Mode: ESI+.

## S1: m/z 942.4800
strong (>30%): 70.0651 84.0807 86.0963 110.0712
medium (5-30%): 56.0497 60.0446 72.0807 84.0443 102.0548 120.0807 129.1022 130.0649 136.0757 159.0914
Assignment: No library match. No confident formula. Low-mass fragments fit 159.0914 C10H11N2+, 136.0757 C8H10NO+, 130.0649 C9H8N+, 110.0712 C5H8N3+, 102.0548 C4H8NO2+, 86.0963 C5H12N+, 84.0807 C5H10N+, 84.0443 C4H6NO+, 72.0807 C4H10N+, 70.0651 C4H8N+, 60.0446 C2H6NO+, 56.0497 C3H6N+. RT = 7.2 min

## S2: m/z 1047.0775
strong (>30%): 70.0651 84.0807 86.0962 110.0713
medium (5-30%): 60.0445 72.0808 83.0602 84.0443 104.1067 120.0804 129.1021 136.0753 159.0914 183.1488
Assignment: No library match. No confident formula. Low-mass fragments fit 159.0914 C10H11N2+, 136.0753 C8H10NO+, 110.0713 C5H8N3+, 104.1067 C5H14NO+, 86.0962 C5H12N+, 84.0807 C5H10N+, 84.0443 C4H6NO+, 83.0602 C4H7N2+, 72.0808 C4H10N+, 70.0651 C4H8N+, 60.0445 C2H6NO+. RT = 7.4 min

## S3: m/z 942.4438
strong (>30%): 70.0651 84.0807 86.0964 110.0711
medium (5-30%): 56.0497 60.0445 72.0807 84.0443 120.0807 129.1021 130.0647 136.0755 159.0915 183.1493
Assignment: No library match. No confident formula. Low-mass fragments fit 159.0915 C10H11N2+, 136.0755 C8H10NO+, 130.0647 C9H8N+, 110.0711 C5H8N3+, 86.0964 C5H12N+, 84.0807 C5H10N+, 84.0443 C4H6NO+, 72.0807 C4H10N+, 70.0651 C4H8N+, 60.0445 C2H6NO+, 56.0497 C3H6N+. RT = 7.0 min

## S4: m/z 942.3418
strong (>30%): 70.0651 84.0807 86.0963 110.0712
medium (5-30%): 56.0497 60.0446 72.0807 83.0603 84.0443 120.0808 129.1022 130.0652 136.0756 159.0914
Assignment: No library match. No confident formula. Low-mass fragments fit 159.0914 C10H11N2+, 136.0756 C8H10NO+, 130.0652 C9H8N+, 110.0712 C5H8N3+, 86.0963 C5H12N+, 84.0807 C5H10N+, 84.0443 C4H6NO+, 83.0603 C4H7N2+, 72.0807 C4H10N+, 70.0651 C4H8N+, 60.0446 C2H6NO+, 56.0497 C3H6N+. RT = 7.6 min

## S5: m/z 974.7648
strong (>30%): 70.0651 [C4H8N+] 84.0807 [C5H10N+] 86.0963 [C5H12N+] 110.0712
medium (5-30%): 56.0497 [C3H6N+] 60.0445 [C2H6NO+] 72.0807 [C4H10N+] 83.0602 84.0443 [C4H6NO+] 120.0807 129.1021 130.0651 [C9H8N+] 136.0755 [C8H10NO+] 159.0913
Assignment: Ion C58H104NO10+, likely [2M+NH4]+ of C29H50O5; structure open. Class: Prenol lipids. Another ion of the same compound would help confirm this. Confidence 0.84. RT = 7.5 min

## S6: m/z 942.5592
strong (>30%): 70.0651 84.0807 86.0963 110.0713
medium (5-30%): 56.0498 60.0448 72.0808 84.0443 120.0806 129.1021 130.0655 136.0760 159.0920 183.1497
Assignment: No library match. No confident formula. Low-mass fragments fit 159.0920 C10H11N2+, 136.0760 C8H10NO+, 130.0655 C9H8N+, 110.0713 C5H8N3+, 86.0963 C5H12N+, 84.0807 C5H10N+, 84.0443 C4H6NO+, 72.0808 C4H10N+, 70.0651 C4H8N+, 60.0448 C2H6NO+, 56.0498 C3H6N+. RT = 7.2 min

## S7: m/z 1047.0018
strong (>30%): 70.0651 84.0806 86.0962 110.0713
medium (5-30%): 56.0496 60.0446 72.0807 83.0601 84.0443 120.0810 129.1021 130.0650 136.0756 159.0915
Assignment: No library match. No confident formula. Low-mass fragments fit 159.0915 C10H11N2+, 136.0756 C8H10NO+, 130.0650 C9H8N+, 110.0713 C5H8N3+, 86.0962 C5H12N+, 84.0806 C5H10N+, 84.0443 C4H6NO+, 83.0601 C4H7N2+, 72.0807 C4H10N+, 70.0651 C4H8N+, 60.0446 C2H6NO+, 56.0496 C3H6N+. RT = 7.3 min

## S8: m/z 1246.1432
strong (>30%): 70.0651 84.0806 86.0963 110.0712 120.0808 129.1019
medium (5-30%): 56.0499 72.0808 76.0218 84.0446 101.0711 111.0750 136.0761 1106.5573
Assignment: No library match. No confident formula. Low-mass fragments fit 136.0761 C8H10NO+, 110.0712 C5H8N3+, 101.0711 C4H9N2O+, 86.0963 C5H12N+, 84.0806 C5H10N+, 84.0446 C4H6NO+, 72.0808 C4H10N+, 70.0651 C4H8N+, 56.0499 C3H6N+. RT = 5.8 min

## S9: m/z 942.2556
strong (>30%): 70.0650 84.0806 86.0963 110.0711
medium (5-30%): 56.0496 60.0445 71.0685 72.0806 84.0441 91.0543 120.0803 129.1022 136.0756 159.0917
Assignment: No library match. No confident formula. Low-mass fragments fit 159.0917 C10H11N2+, 136.0756 C8H10NO+, 110.0711 C5H8N3+, 91.0543 C7H7+, 86.0963 C5H12N+, 84.0806 C5H10N+, 84.0441 C4H6NO+, 72.0806 C4H10N+, 70.0650 C4H8N+, 60.0445 C2H6NO+, 56.0496 C3H6N+. RT = 6.2 min

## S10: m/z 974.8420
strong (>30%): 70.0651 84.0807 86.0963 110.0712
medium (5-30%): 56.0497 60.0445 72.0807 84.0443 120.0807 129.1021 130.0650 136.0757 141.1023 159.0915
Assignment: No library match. No confident formula. Low-mass fragments fit 159.0915 C10H11N2+, 141.1023 C7H13N2O+, 136.0757 C8H10NO+, 130.0650 C9H8N+, 110.0712 C5H8N3+, 86.0963 C5H12N+, 84.0807 C5H10N+, 84.0443 C4H6NO+, 72.0807 C4H10N+, 70.0651 C4H8N+, 60.0445 C2H6NO+, 56.0497 C3H6N+. RT = 7.4 min

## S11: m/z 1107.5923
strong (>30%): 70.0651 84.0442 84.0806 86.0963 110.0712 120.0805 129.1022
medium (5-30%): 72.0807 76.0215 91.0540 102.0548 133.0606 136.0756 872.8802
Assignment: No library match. No confident formula. Low-mass fragments fit 136.0756 C8H10NO+, 110.0712 C5H8N3+, 102.0548 C4H8NO2+, 91.0540 C7H7+, 86.0963 C5H12N+, 84.0806 C5H10N+, 84.0442 C4H6NO+, 72.0807 C4H10N+, 70.0651 C4H8N+. RT = 6.2 min

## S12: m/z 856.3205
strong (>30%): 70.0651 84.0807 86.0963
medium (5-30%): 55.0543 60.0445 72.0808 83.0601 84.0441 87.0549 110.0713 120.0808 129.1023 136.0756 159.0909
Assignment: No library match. No confident formula. Low-mass fragments fit 159.0909 C10H11N2+, 136.0756 C8H10NO+, 110.0713 C5H8N3+, 87.0549 C3H7N2O+, 86.0963 C5H12N+, 84.0807 C5H10N+, 84.0441 C4H6NO+, 83.0601 C4H7N2+, 72.0808 C4H10N+, 70.0651 C4H8N+, 60.0445 C2H6NO+, 55.0543 C4H7+. RT = 5.8 min

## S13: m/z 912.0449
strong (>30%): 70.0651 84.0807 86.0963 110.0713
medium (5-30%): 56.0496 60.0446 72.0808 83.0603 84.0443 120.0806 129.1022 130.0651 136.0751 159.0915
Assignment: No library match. No confident formula. Low-mass fragments fit 159.0915 C10H11N2+, 136.0751 C8H10NO+, 130.0651 C9H8N+, 110.0713 C5H8N3+, 86.0963 C5H12N+, 84.0807 C5H10N+, 84.0443 C4H6NO+, 83.0603 C4H7N2+, 72.0808 C4H10N+, 70.0651 C4H8N+, 60.0446 C2H6NO+, 56.0496 C3H6N+. RT = 5.9 min

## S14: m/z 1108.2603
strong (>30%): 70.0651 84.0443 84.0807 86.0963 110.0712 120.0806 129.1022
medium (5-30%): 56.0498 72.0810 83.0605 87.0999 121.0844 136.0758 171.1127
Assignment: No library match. No confident formula. Low-mass fragments fit 171.1127 C8H15N2O2+, 136.0758 C8H10NO+, 110.0712 C5H8N3+, 86.0963 C5H12N+, 84.0807 C5H10N+, 84.0443 C4H6NO+, 83.0605 C4H7N2+, 72.0810 C4H10N+, 70.0651 C4H8N+, 56.0498 C3H6N+. RT = 5.8 min

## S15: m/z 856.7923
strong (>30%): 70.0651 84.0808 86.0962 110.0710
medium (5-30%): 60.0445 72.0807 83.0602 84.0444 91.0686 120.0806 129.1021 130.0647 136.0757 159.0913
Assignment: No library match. No confident formula. Low-mass fragments fit 159.0913 C10H11N2+, 136.0757 C8H10NO+, 130.0647 C9H8N+, 110.0710 C5H8N3+, 86.0962 C5H12N+, 84.0808 C5H10N+, 84.0444 C4H6NO+, 83.0602 C4H7N2+, 72.0807 C4H10N+, 70.0651 C4H8N+, 60.0445 C2H6NO+. RT = 7.4 min

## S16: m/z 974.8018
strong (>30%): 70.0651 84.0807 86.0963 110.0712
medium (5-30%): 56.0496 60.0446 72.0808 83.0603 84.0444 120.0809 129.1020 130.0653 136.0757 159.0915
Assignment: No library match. No confident formula. Low-mass fragments fit 159.0915 C10H11N2+, 136.0757 C8H10NO+, 130.0653 C9H8N+, 110.0712 C5H8N3+, 86.0963 C5H12N+, 84.0807 C5H10N+, 84.0444 C4H6NO+, 83.0603 C4H7N2+, 72.0808 C4H10N+, 70.0651 C4H8N+, 60.0446 C2H6NO+, 56.0496 C3H6N+. RT = 7.2 min

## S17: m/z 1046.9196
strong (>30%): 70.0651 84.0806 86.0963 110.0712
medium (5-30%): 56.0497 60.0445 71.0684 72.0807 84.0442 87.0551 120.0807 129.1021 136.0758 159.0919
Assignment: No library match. No confident formula. Low-mass fragments fit 159.0919 C10H11N2+, 136.0758 C8H10NO+, 110.0712 C5H8N3+, 87.0551 C3H7N2O+, 86.0963 C5H12N+, 84.0806 C5H10N+, 84.0442 C4H6NO+, 72.0807 C4H10N+, 70.0651 C4H8N+, 60.0445 C2H6NO+, 56.0497 C3H6N+. RT = 5.9 min

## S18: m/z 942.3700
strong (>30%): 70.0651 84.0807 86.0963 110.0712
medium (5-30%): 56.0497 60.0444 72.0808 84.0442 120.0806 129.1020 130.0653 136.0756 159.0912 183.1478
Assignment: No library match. No confident formula. Low-mass fragments fit 159.0912 C10H11N2+, 136.0756 C8H10NO+, 130.0653 C9H8N+, 110.0712 C5H8N3+, 86.0963 C5H12N+, 84.0807 C5H10N+, 84.0442 C4H6NO+, 72.0808 C4H10N+, 70.0651 C4H8N+, 60.0444 C2H6NO+, 56.0497 C3H6N+. RT = 7.3 min

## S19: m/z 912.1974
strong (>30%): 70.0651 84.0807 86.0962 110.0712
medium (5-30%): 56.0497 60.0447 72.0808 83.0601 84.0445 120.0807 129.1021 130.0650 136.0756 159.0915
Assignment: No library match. No confident formula. Low-mass fragments fit 159.0915 C10H11N2+, 136.0756 C8H10NO+, 130.0650 C9H8N+, 110.0712 C5H8N3+, 86.0962 C5H12N+, 84.0807 C5H10N+, 84.0445 C4H6NO+, 83.0601 C4H7N2+, 72.0808 C4H10N+, 70.0651 C4H8N+, 60.0447 C2H6NO+, 56.0497 C3H6N+. RT = 6.2 min

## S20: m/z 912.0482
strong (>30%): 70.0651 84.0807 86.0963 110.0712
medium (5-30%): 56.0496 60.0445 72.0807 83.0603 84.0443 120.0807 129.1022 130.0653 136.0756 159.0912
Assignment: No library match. No confident formula. Low-mass fragments fit 159.0912 C10H11N2+, 136.0756 C8H10NO+, 130.0653 C9H8N+, 110.0712 C5H8N3+, 86.0963 C5H12N+, 84.0807 C5H10N+, 84.0443 C4H6NO+, 83.0603 C4H7N2+, 72.0807 C4H10N+, 70.0651 C4H8N+, 60.0445 C2H6NO+, 56.0496 C3H6N+. RT = 7.5 min

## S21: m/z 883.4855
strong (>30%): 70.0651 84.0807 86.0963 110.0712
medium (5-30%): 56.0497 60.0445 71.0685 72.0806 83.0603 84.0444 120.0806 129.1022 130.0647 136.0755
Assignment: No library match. No confident formula. Low-mass fragments fit 136.0755 C8H10NO+, 130.0647 C9H8N+, 110.0712 C5H8N3+, 86.0963 C5H12N+, 84.0807 C5H10N+, 84.0444 C4H6NO+, 83.0603 C4H7N2+, 72.0806 C4H10N+, 70.0651 C4H8N+, 60.0445 C2H6NO+, 56.0497 C3H6N+. RT = 7.3 min

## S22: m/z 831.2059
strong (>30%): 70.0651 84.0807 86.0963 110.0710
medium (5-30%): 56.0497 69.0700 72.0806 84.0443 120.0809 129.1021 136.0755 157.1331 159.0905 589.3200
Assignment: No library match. No confident formula. Low-mass fragments fit 157.1331 C8H17N2O+, 136.0755 C8H10NO+, 110.0710 C5H8N3+, 86.0963 C5H12N+, 84.0807 C5H10N+, 84.0443 C4H6NO+, 72.0806 C4H10N+, 70.0651 C4H8N+, 69.0700 C5H9+, 56.0497 C3H6N+. RT = 5.9 min

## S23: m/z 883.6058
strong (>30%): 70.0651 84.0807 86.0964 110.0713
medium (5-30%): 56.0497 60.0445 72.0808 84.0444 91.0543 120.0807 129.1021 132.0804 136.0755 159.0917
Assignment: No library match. No confident formula. Low-mass fragments fit 159.0917 C10H11N2+, 136.0755 C8H10NO+, 132.0804 C9H10N+, 110.0713 C5H8N3+, 91.0543 C7H7+, 86.0964 C5H12N+, 84.0807 C5H10N+, 84.0444 C4H6NO+, 72.0808 C4H10N+, 70.0651 C4H8N+, 60.0445 C2H6NO+, 56.0497 C3H6N+. RT = 6.0 min

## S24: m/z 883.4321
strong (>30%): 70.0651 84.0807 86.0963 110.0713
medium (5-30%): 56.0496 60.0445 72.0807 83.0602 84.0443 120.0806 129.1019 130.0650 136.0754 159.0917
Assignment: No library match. No confident formula. Low-mass fragments fit 159.0917 C10H11N2+, 136.0754 C8H10NO+, 130.0650 C9H8N+, 110.0713 C5H8N3+, 86.0963 C5H12N+, 84.0807 C5H10N+, 84.0443 C4H6NO+, 83.0602 C4H7N2+, 72.0807 C4H10N+, 70.0651 C4H8N+, 60.0445 C2H6NO+, 56.0496 C3H6N+. RT = 7.6 min

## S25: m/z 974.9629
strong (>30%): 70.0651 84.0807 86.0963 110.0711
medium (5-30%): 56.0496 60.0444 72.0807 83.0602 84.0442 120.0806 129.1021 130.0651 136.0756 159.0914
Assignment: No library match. No confident formula. Low-mass fragments fit 159.0914 C10H11N2+, 136.0756 C8H10NO+, 130.0651 C9H8N+, 110.0711 C5H8N3+, 86.0963 C5H12N+, 84.0807 C5H10N+, 84.0442 C4H6NO+, 83.0602 C4H7N2+, 72.0807 C4H10N+, 70.0651 C4H8N+, 60.0444 C2H6NO+, 56.0496 C3H6N+. RT = 7.5 min

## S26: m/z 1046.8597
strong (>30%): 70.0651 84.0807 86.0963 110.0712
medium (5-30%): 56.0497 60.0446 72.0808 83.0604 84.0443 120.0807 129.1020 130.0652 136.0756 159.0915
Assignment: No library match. No confident formula. Low-mass fragments fit 159.0915 C10H11N2+, 136.0756 C8H10NO+, 130.0652 C9H8N+, 110.0712 C5H8N3+, 86.0963 C5H12N+, 84.0807 C5H10N+, 84.0443 C4H6NO+, 83.0604 C4H7N2+, 72.0808 C4H10N+, 70.0651 C4H8N+, 60.0446 C2H6NO+, 56.0497 C3H6N+. RT = 7.5 min

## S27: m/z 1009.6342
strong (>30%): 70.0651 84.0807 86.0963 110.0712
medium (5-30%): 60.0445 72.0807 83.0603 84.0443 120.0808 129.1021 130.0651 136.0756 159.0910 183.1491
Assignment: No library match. No confident formula. Low-mass fragments fit 159.0910 C10H11N2+, 136.0756 C8H10NO+, 130.0651 C9H8N+, 110.0712 C5H8N3+, 86.0963 C5H12N+, 84.0807 C5H10N+, 84.0443 C4H6NO+, 83.0603 C4H7N2+, 72.0807 C4H10N+, 70.0651 C4H8N+, 60.0445 C2H6NO+. RT = 7.4 min

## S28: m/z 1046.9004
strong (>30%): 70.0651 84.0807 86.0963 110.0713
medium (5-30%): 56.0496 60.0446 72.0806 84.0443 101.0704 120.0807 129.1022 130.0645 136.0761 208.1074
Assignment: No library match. No confident formula. Low-mass fragments fit 136.0761 C8H10NO+, 130.0645 C9H8N+, 110.0713 C5H8N3+, 101.0704 C4H9N2O+, 86.0963 C5H12N+, 84.0807 C5H10N+, 84.0443 C4H6NO+, 72.0806 C4H10N+, 70.0651 C4H8N+, 60.0446 C2H6NO+, 56.0496 C3H6N+. RT = 7.0 min

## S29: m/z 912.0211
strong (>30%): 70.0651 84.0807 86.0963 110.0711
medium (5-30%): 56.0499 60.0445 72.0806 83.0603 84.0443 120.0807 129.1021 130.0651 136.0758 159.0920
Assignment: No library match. No confident formula. Low-mass fragments fit 159.0920 C10H11N2+, 136.0758 C8H10NO+, 130.0651 C9H8N+, 110.0711 C5H8N3+, 86.0963 C5H12N+, 84.0807 C5H10N+, 84.0443 C4H6NO+, 83.0603 C4H7N2+, 72.0806 C4H10N+, 70.0651 C4H8N+, 60.0445 C2H6NO+, 56.0499 C3H6N+. RT = 7.3 min

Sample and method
Species: Mus musculus
Acquired on: Q Exactive
Study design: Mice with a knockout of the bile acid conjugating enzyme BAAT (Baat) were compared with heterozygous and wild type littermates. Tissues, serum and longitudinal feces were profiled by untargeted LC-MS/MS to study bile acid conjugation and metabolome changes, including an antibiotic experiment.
Genotype: Baat knockout
Extract: 70% methanol
Material: feces
Title: BAAT knockout mouse metabolome
Keywords: Mouse, bile acid, BAAT
